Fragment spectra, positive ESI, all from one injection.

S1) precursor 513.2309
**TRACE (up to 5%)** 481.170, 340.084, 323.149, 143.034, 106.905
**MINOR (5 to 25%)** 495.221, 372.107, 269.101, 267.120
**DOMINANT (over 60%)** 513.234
Mass differences fit H2O to 495.221. Candidate ion formulas, none certain: C24H34N4NaO7+, score 0.12. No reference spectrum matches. RT = 309 s

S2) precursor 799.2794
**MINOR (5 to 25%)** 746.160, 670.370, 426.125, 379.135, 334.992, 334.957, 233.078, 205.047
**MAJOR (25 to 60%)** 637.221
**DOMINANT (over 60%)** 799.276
The ion is C38H48NaO17+. A better scan would help confirm this. RT = 315 s

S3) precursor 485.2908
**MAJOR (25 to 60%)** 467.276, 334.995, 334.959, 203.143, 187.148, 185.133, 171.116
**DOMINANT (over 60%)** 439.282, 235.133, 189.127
Best ion formula, uncertain: C29H41O6+. RT = 318 s.
Assigned peaks: m/z 235.133 C14H19O3+; m/z 203.143 C14H19O+; m/z 189.127 C13H17O+; m/z 187.148 C14H19+; m/z 185.133 C14H17+

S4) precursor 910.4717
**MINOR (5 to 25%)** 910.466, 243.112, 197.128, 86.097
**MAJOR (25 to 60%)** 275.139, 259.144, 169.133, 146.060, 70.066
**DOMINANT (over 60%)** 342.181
Small ions: 86.097 C5H12N+, 70.066 C4H8N+. No confident formula. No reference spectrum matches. RT = 319 s

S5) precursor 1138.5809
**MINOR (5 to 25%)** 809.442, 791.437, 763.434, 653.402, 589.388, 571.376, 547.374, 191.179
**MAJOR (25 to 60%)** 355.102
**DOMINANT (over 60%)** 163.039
[M+NH4]+ of C54H86O24; a weak lead is CC1(C)CCC2(C(=O)OC3OC(CO)C(O)C(O)C3O)CCC3(C)C(=CCC4C5(C)CCC(OC6OC(C(=O)O)C(OC7OC(CO)C(O)C(O)C7O)C(OC7OC(CO)C(O)C(O)C7O)C6O)C(C)(C)C5CCC43C)C2C1 or something close to it. The selected precursor is its M+2 isotope peak. RT = 328 s

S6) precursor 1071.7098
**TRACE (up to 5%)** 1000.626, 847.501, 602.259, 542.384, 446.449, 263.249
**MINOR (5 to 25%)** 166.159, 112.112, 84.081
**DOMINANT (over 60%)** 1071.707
Small ions: 166.159 C11H20N+, 112.112 C7H14N+, 84.081 C5H10N+. No confident formula. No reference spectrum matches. RT = 333 s

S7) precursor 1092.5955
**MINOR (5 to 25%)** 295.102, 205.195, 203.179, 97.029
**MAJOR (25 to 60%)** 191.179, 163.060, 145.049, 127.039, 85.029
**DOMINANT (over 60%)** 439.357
[M+NH4]+ of C53H86O22; a weak lead is CC1(C)CCC2(C(=O)OC3OC(CO)C(O)C(O)C3O)CCC3(C)C(=CCC4C5(C)CCC(OC6OC(CO)C(O)C(OC7OC(CO)C(O)C(O)C7OC7OCC(O)C(O)C7O)C6O)C(C)(C)C5CCC43C)C2C1 or something close to it. Likely class: Prenol lipids. RT = 338 s.
Assigned peaks: m/z 439.357 C30H47O2+; m/z 295.102 C11H19O9+; m/z 205.195 C15H25+; m/z 203.179 C15H23+; m/z 191.179 C14H23+; m/z 163.060 C6H11O5+; m/z 145.049 C6H9O4+; m/z 127.039 C6H7O3+; m/z 97.029 C5H5O2+; m/z 85.029 C4H5O2+

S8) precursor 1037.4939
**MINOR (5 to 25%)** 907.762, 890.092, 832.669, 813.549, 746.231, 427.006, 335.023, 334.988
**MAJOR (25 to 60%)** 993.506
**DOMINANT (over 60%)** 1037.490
C50H78NaO21+; most likely C50H78O21 as [M+Na]+. No structure assigned. A better scan would help confirm this. RT = 344 s.
Assigned peaks: m/z 1037.490 C50H78NaO21+ precursor; m/z 993.506 C49H78NaO19+ (loss of CO2); m/z 746.231 C32H42O20+•; m/z 335.023 C9H12NaO12+; m/z 334.988 C10H7O13+

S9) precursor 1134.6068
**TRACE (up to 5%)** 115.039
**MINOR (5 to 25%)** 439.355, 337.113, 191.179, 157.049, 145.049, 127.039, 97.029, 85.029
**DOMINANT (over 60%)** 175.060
C55H92NO23+; most likely C55H88O23 as [M+NH4]+. No structure assigned. RT = 353 s.
Assigned peaks: m/z 439.355 C30H47O2+; m/z 337.113 C13H21O10+; m/z 191.179 C14H23+; m/z 175.060 C7H11O5+; m/z 157.049 C7H9O4+; m/z 145.049 C6H9O4+; m/z 127.039 C6H7O3+; m/z 115.039 C5H7O3+; m/z 97.029 C5H5O2+; m/z 85.029 C4H5O2+
Ranked candidates for C55H88O23 [M+NH4]+: 0.28 COC1C(O)C(CO)OC(OC2C(O)COC(OC3C(CO)OC(OC4C(OC5CCC6(C)C7CCC89C(=O)OC(C)(CC(CC(C)C)OC(C)=O)C8CCC9(C)C7=CCC6C5(C)C)OCC(O)C4O)C(O)C3O)C2O)C1O; 0.07 CCOC(=O)C1OC(OC2CCC3(C)C(CCC4(C)C3CC=C3C5CC(C)(C)CCC5(C(=O)OC5OC(CO)C(O)C(O)C5O)CCC34C)C2(C)C)C(O)C(OC2OC(CO)C(O)C(O)C2O)C1OC1OCC(O)C(O)C1O; 0.65 none of these

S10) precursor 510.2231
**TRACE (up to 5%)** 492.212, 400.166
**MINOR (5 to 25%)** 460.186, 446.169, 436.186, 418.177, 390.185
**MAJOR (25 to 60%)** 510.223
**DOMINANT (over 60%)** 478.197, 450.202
C27H32N3O7+; most likely C27H31N3O7 as [M+H]+. No structure assigned. RT = 369 s.
Assigned peaks: m/z 510.223 C27H32N3O7+ precursor; m/z 478.197 C26H28N3O6+ (loss of CH4O); m/z 460.186 C26H26N3O5+ (loss of CH6O2); m/z 450.202 C25H28N3O5+ (loss of C2H4O2); m/z 446.169 C25H24N3O5+ (loss of C2H8O2); m/z 436.186 C24H26N3O5+ (loss of C3H6O2); m/z 418.177 C24H24N3O4+ (loss of C3H8O3)

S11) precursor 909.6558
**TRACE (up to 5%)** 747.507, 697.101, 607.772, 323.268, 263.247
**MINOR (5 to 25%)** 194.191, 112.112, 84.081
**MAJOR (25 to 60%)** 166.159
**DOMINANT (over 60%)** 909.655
Small ions: 166.159 C11H20N+, 112.112 C7H14N+, 84.081 C5H10N+. No confident formula. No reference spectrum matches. RT = 385 s

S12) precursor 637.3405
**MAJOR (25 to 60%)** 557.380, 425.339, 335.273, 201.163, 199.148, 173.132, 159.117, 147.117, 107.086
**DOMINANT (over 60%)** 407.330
Small ions: 173.132 C13H17+, 159.117 C12H15+, 147.117 C11H15+, 107.086 C8H11+. No confident formula. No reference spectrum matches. RT = 387 s

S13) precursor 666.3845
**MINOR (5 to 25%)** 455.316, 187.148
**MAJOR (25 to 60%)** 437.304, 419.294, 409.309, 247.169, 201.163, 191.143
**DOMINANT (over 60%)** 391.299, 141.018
C35H56NO11+; most likely C35H52O11 as [M+NH4]+. No structure assigned. RT = 388 s.
Assigned peaks: m/z 455.316 C29H43O4+; m/z 437.304 C29H41O3+; m/z 409.309 C28H41O2+; m/z 391.299 C28H39O+; m/z 247.169 C16H23O2+; m/z 201.163 C15H21+; m/z 191.143 C13H19O+; m/z 187.148 C14H19+; m/z 141.018 C6H5O4+

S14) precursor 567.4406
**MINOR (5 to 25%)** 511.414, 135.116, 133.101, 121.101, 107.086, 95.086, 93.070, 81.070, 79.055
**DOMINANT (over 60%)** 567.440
Best ion formula, uncertain: C37H59O4+. RT = 429 s.
Assigned peaks: m/z 567.440 C37H59O4+ precursor; m/z 511.414 C34H55O3+ (loss of C3H4O); m/z 135.116 C10H15+; m/z 133.101 C10H13+; m/z 121.101 C9H13+; m/z 107.086 C8H11+; m/z 95.086 C7H11+; m/z 93.070 C7H9+; m/z 81.070 C6H9+; m/z 79.055 C6H7+

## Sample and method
Organism or sample type: Ilex verticillata
Mass spectrometer: Orbitrap Fusion
Run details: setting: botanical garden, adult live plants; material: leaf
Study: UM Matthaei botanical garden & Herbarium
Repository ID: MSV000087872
